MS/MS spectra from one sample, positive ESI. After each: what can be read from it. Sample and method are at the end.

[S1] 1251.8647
dominant [above 50% of base peak]: 1234.8435 [C62H112N11O14+ (loss of NH3)] 142.0872 [C7H12NO2+] 224.1638 1235.8438
major [15-50%]: 1248.8375 1249.8340 210.1476 1236.8633 368.2888 156.1007
Ion formula probably C62H115N12O14+. Estimated probability 0.64. Observed at 519 s.
Structure candidates for C62H111N11O14 [M+NH4]+, most likely first: 0.20 CC=CCC(C)C(O)C1C(=O)NC(CC)C(=O)N(C)CC(=O)N(C)C(CC(C)(C)O)C(=O)NC(C(C)C)C(=O)N(C)C(CC(C)(C)O)C(=O)NC(C)C(=O)NC(C)C(=O)N(C)C(CC(C)C)C(=O)N(C)C(CC(C)C)C(=O)N(C)C(C(C)C)C(=O)N1C | 0.08 cyclosporin A metabolite M10, CC=CCC(C)C(O)C1C(=O)NC(CC)C(=O)N(C)CC(=O)N(C)C(CC(C)(C)O)C(=O)NC(C(C)C)C(=O)N(C)C(CC(C)C)C(=O)NC(C)C(=O)NC(C)C(=O)N(C)C(CC(C)(C)O)C(=O)N(C)C(CC(C)C)C(=O)N(C)C(C(C)C)C(=O)N1C | 0.07 CC=CCC(C)C(O)C1C(=O)NC(CC)C(=O)N(C)CC(=O)N(C)C(CC(C)CO)C(=O)NC(C(C)C)C(=O)N(C)C(CC(C)CO)C(=O)NC(C)C(=O)NC(C)C(=O)N(C)C(CC(C)C)C(=O)N(C)C(CC(C)C)C(=O)N(C)C(C(C)C)C(=O)N1C | 0.05 CC=CCC(C)C(O)C1C(=O)NC(C(C)O)C(=O)N(C)CC(=O)N(C)C(CC(C)C)C(=O)NC(C(C)C)C(=O)N(C)C(CC(C)C)C(=O)NC(C)C(=O)NC(C)C(=O)N(C)C(CC(C)CO)C(=O)N(C)C(CC(C)C)C(=O)N(C)C(C(C)C)C(=O)N1C | 0.04 CC=CCC(C)C(O)C1C(=O)NC(CC)C(=O)N(C)CC(=O)N(C)C(CC(C)(C)O)C(=O)NC(C(C)C)C(=O)N(C)C(CC(C)C)C(=O)NC(C)C(=O)NC(CO)C(=O)N(C)C(CC(C)C)C(=O)N(C)C(CC(C)C)C(=O)N(C)C(C(C)C)C(=O)N1C | 0.56 something else

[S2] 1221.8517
dominant [above 50% of base peak]: 1204.8340 [C61H110N11O13+ (loss of NH3)] 1205.8373
major [15-50%]: 142.0842 212.1277 411.2994 562.3651 114.0909 [C6H12NO+] 680.4684 792.5748 524.3885
Ion formula probably C61H113N12O13+. Estimated probability 0.66. Observed at 523 s.
Structure candidates for C61H109N11O13 [M+NH4]+, most likely first: 0.10 CC=CCC(C)C(O)C1C(=O)NC(CC)C(=O)N(C)CC(=O)N(C)C(CC(C)C)C(=O)NC(C(C)O)C(=O)N(C)C(CC(C)C)C(=O)NC(C)C(=O)NC(C)C(=O)N(C)C(CC(C)C)C(=O)N(C)C(CC(C)C)C(=O)N(C)C(C(C)C)C(=O)N1C | 0.08 CC=CCC(C)C(O)C1C(=O)NC(C)C(=O)N(C)CC(=O)N(C)C(CC(C)CO)C(=O)NC(C(C)C)C(=O)N(C)C(CC(C)C)C(=O)NC(C)C(=O)NC(C)C(=O)N(C)C(CC(C)C)C(=O)N(C)C(CC(C)C)C(=O)N(C)C(C(C)C)C(=O)N1C | 0.06 CC=CCC(C)C(O)C1C(=O)NC(CC)C(=O)N(C)CC(=O)N(C)C(CC(C)C)C(=O)NC(C(C)C)C(=O)N(C)C(CC(C)C)C(=O)NC(C)C(=O)NC(C)C(=O)N(C)C(CC(C)C)C(=O)N(C)C(CC(C)C)C(=O)N(C)C(C(C)O)C(=O)N1C | 0.05 CC=CCC(C)C(O)C1C(=O)NC(CC)C(=O)N(C)CC(=O)N(C)C(C(C)CC)C(=O)NC(C(C)C)C(=O)N(C)C(CC(C)C)C(=O)NC(C)C(=O)NC(C)C(=O)NC(CC(C)(C)O)C(=O)N(C)C(CC(C)C)C(=O)N(C)C(C(C)C)C(=O)N1C | 0.05 CC=CCC(C)C(O)C1C(=O)NC(CC)C(=O)N(C)CC(=O)N(C)C(C(C)CO)C(=O)NC(C(C)C)C(=O)N(C)C(CC(C)C)C(=O)NC(C)C(=O)NC(C)C(=O)N(C)C(CC(C)C)C(=O)N(C)C(CC(C)C)C(=O)N(C)C(C(C)C)C(=O)N1C | 0.66 something else

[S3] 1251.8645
dominant [above 50% of base peak]: 1234.8439 [C62H112N11O14+ (loss of NH3)] 142.0865 [C7H12NO2+] 1235.8391 [C61H111N12O14+ (loss of CH4)]
major [15-50%]: 1236.8615 210.1495 [C12H20NO2+] 224.1662 [C13H22NO2+] 1216.8350 [C62H110N11O13+ (loss of H2O + NH3)] 228.1199 1217.8334 227.1747
Ion formula probably C62H115N12O14+. Estimated probability 0.61. Observed at 525 s.
Structure candidates for C62H111N11O14 [M+NH4]+, most likely first: 0.08 CC=CCC(C)C(O)C1C(=O)NC(CC)C(=O)N(C)CC(=O)N(C)C(CC(C)(C)O)C(=O)NC(C(C)C)C(=O)N(C)C(CC(C)(C)O)C(=O)NC(C)C(=O)NC(C)C(=O)N(C)C(CC(C)C)C(=O)N(C)C(CC(C)C)C(=O)N(C)C(C(C)C)C(=O)N1C | 0.07 cyclosporin A metabolite M10, CC=CCC(C)C(O)C1C(=O)NC(CC)C(=O)N(C)CC(=O)N(C)C(CC(C)(C)O)C(=O)NC(C(C)C)C(=O)N(C)C(CC(C)C)C(=O)NC(C)C(=O)NC(C)C(=O)N(C)C(CC(C)(C)O)C(=O)N(C)C(CC(C)C)C(=O)N(C)C(C(C)C)C(=O)N1C | 0.05 CC=CCC(C)C(O)C1C(=O)NC(C(C)O)C(=O)N(C)CC(=O)N(C)C(CC(C)C)C(=O)NC(C(C)C)C(=O)N(C)C(CC(C)C)C(=O)NC(C)C(=O)NC(C)C(=O)N(C)C(CC(C)CO)C(=O)N(C)C(CC(C)C)C(=O)N(C)C(C(C)C)C(=O)N1C | 0.04 CC=CCC(C)C(O)C1C(=O)NC(CC)C(=O)N(C)CC(=O)N(C)C(CC(C)CO)C(=O)NC(C(C)C)C(=O)N(C)C(CC(C)CO)C(=O)NC(C)C(=O)NC(C)C(=O)N(C)C(CC(C)C)C(=O)N(C)C(CC(C)C)C(=O)N(C)C(C(C)C)C(=O)N1C | 0.04 cyclosporin A metabolite M8, CCC1NC(=O)C(C(O)C(C)CC=CCO)N(C)C(=O)C(C(C)C)N(C)C(=O)C(CC(C)C)N(C)C(=O)C(CC(C)(C)O)N(C)C(=O)C(C)NC(=O)C(C)NC(=O)C(CC(C)C)N(C)C(=O)C(C(C)C)NC(=O)C(CC(C)C)N(C)C(=O)CN(C)C1=O | 0.72 something else

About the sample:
Listed for the study as a whole: Homo sapiens, Rattus norvegicus
MS platform: maXis
Preparation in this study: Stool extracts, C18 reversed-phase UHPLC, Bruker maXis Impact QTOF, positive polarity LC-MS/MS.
Material: stool
Method: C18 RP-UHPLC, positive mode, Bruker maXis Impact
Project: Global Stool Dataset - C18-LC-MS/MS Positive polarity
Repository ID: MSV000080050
